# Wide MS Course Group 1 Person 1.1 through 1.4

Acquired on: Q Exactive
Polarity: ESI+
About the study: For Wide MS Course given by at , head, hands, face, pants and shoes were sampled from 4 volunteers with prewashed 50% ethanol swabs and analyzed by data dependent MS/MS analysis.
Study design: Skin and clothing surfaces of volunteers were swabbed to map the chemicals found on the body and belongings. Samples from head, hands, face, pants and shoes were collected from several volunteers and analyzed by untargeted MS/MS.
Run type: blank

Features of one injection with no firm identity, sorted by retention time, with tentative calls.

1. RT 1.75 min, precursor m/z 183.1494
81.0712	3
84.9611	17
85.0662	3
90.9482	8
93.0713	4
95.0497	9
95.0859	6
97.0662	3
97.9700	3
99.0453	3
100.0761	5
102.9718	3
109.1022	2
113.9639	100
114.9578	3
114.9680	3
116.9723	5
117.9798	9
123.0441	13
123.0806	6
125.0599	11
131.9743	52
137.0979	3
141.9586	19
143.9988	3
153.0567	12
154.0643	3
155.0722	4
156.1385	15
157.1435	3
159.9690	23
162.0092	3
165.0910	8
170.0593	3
Ion formula probably C10H19N2O+. The call may need more than this one scan. Much of the strong signal is not assigned to this ion.

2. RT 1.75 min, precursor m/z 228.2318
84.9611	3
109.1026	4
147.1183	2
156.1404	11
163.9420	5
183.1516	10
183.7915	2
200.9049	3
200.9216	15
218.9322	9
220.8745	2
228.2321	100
Likely inorganic or metal-containing ion. This scan alone may not settle the call. Estimated probability 0.78.

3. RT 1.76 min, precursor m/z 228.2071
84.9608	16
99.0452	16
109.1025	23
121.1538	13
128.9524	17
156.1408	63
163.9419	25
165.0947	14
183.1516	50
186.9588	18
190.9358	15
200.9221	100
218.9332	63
Ion formula probably C12H26N3O+. The call may need more than this one scan.
